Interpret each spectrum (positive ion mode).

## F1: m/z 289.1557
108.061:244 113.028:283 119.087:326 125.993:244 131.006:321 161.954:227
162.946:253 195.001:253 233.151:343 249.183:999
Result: Ion formula probably C12H27NaO4P+. Another ion of the same compound would help confirm this. Much of the strong signal is not assigned to this ion. Observed at 6.5 min.

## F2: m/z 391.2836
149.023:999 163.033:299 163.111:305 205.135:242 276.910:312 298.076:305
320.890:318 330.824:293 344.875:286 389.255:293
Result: Ion formula probably C24H39O4+. Much of the strong signal is not assigned to this ion. Observed at 2.3 min.

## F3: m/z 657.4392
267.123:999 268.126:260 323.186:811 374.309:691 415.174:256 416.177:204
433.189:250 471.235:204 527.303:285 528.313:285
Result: Ion formula probably C39H61O8+. This scan alone may not settle the call. Observed at 7.9 min.

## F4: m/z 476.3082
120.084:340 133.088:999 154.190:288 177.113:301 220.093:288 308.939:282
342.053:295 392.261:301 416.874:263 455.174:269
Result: Ion formula probably C20H46NO11+. Much of the strong signal is not assigned to this ion. Observed at 3.8 min.

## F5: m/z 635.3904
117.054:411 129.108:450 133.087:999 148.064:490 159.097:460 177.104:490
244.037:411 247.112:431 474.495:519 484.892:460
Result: Ion formula probably C28H59O15+. Another ion of the same compound would help confirm this. Much of the strong signal is not assigned to this ion. Observed at 4.0 min.

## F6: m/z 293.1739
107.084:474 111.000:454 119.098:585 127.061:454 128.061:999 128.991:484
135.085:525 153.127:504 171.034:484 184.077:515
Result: Ion formula probably C17H25O4+. Much of the strong signal is not assigned to this ion. Observed at 6.9 min.

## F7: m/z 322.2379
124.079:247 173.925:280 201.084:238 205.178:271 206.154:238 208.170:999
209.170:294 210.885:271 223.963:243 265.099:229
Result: Ion formula probably C19H32NO3+. Much of the strong signal is not assigned to this ion. Observed at 5.4 min.

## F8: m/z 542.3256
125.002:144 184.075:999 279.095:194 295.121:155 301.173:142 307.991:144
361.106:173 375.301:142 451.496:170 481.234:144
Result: Ion formula probably C28H49NO7P+. Observed at 6.2 min.

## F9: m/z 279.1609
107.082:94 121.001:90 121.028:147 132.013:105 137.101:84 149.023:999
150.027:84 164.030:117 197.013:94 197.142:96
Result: Likely formula C16H22O4 ([M+H]+, ion C16H23O4+). Likely class: Benzene and substituted derivatives. (p = 0.80). Observed at 9.2 min.
Annotated peaks: 121.028: C7H5O2+; 149.023: C8H5O3+

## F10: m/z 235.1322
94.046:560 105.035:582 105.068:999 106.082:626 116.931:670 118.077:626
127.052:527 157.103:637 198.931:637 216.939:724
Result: Ion formula probably C14H19O3+. Much of the strong signal is not assigned to this ion. Observed at 5.8 min.

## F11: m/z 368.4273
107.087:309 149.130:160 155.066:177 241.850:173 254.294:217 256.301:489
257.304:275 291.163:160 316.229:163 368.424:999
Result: Ion formula probably C25H54N+. This scan alone may not settle the call. Much of the strong signal is not assigned to this ion. Observed at 7.6 min.

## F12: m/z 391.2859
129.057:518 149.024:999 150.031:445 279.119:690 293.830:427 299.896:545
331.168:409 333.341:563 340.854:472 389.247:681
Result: Ion formula probably C24H39O4+. This scan alone may not settle the call. Much of the strong signal is not assigned to this ion. Observed at 13.5 min.

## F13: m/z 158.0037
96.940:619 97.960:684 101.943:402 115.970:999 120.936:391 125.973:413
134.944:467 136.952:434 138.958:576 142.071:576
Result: Reads as inorganic or metal-containing ion. This scan alone may not settle the call. (p = 0.67). Observed at 2.1 min.

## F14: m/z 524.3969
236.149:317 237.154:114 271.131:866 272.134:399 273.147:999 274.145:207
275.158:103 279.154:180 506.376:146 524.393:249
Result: Ion formula probably C30H54NO6+. This scan alone may not settle the call. (p = 0.71). Observed at 6.9 min.
Annotated peaks: 236.149: C10H22NO5+; 271.131: C17H19O3+; 273.147: C17H21O3+; 274.145: C16H20NO3+; 524.393: C30H54NO6+ (precursor)

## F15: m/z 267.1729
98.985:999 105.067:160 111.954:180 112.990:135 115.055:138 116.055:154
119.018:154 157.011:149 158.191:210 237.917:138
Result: Ion formula probably C12H28O4P+. Much of the strong signal is not assigned to this ion. Observed at 6.2 min.

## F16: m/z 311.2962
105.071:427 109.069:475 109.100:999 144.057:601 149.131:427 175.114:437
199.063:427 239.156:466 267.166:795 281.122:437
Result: Ion formula probably C20H39O2+. Much of the strong signal is not assigned to this ion. Observed at 7.8 min.

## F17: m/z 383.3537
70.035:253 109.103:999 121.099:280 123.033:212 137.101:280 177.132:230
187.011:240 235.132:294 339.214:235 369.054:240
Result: Ion formula probably C24H47O3+. This scan alone may not settle the call. Much of the strong signal is not assigned to this ion. Observed at 8.6 min.

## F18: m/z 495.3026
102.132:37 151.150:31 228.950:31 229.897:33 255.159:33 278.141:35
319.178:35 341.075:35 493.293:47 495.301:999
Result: The ion is C29H45NaO3P+. Another ion of the same compound would help confirm this. Observed at 9.2 min.

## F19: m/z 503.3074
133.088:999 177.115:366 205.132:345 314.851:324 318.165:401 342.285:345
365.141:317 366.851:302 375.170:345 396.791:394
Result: Ion formula probably C22H47O12+. Another ion of the same compound would help confirm this. Much of the strong signal is not assigned to this ion. Observed at 3.8 min.

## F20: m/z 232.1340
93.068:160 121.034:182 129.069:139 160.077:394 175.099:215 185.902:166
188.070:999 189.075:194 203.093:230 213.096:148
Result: [M+H]+ of C14H17NO2; best candidate, uncertain: 7-Diethylamino-4-methylcoumarin, CCN(CC)c1ccc2c(C)cc(=O)oc2c1. (p = 0.58). Observed at 5.8 min.
Ranked candidates for C14H17NO2 [M+H]+: 0.58 7-Diethylamino-4-methylcoumarin, CCN(CC)c1ccc2c(C)cc(=O)oc2c1; 0.12 7-(diethylamino)-3-methylchromen-2-one, CCN(CC)c1ccc2cc(C)c(=O)oc2c1; 0.30 something else
Annotated peaks: 93.068: C7H9+; 129.069: C10H9+; 160.077: C10H10NO+ (C4H8O lost); 188.070: C11H10NO2+ (C3H8 lost)

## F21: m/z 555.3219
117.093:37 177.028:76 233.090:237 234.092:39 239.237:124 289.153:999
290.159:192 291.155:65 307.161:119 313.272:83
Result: The ion is C24H54NaO8P2+. This scan alone may not settle the call. (p = 0.94). Observed at 6.6 min.
Annotated peaks: 177.028: C4H11NaO4P+; 233.090: C8H19NaO4P+; 239.237: C16H31O+; 307.161: C12H29NaO5P+; 313.272: C19H37O3+

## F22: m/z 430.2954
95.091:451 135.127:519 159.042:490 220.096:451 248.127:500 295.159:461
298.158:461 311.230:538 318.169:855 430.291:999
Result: Ion formula probably C24H41NNaO4+. Another ion of the same compound would help confirm this. Much of the strong signal is not assigned to this ion. Observed at 8.2 min.

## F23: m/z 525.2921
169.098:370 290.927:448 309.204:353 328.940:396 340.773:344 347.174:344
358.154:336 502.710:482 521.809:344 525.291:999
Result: Ion formula probably C22H46NaO12+. Another ion of the same compound would help confirm this. Much of the strong signal is not assigned to this ion. Observed at 3.7 min.

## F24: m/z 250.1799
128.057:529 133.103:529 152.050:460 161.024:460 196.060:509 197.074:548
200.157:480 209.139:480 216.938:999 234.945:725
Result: Ion formula probably C15H24NO2+. Much of the strong signal is not assigned to this ion. Observed at 5.0 min.

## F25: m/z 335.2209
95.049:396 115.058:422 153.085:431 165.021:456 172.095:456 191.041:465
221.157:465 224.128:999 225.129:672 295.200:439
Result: Ion formula probably C20H31O4+. Much of the strong signal is not assigned to this ion. Observed at 8.1 min.

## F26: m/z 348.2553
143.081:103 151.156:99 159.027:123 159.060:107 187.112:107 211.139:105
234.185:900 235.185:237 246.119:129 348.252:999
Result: Ion formula probably C21H34NO3+. Observed at 5.7 min.

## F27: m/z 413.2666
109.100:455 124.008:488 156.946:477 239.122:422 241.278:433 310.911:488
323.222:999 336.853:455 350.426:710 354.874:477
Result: Ion formula probably C24H38NaO4+. Another ion of the same compound would help confirm this. Much of the strong signal is not assigned to this ion. Observed at 1.7 min.

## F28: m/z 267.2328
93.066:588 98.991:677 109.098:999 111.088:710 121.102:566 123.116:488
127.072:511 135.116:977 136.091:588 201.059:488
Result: Ion formula probably C17H31O2+. Much of the strong signal is not assigned to this ion. Observed at 8.4 min.

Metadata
Organisms in the study include: Acropora, Porites
Instrument: maXis
This injection: setting: Malden island; extract: 70% methanol; method: maXis qTOF positive mode; material: coral or algae tissue disc; transect sample: C
Title: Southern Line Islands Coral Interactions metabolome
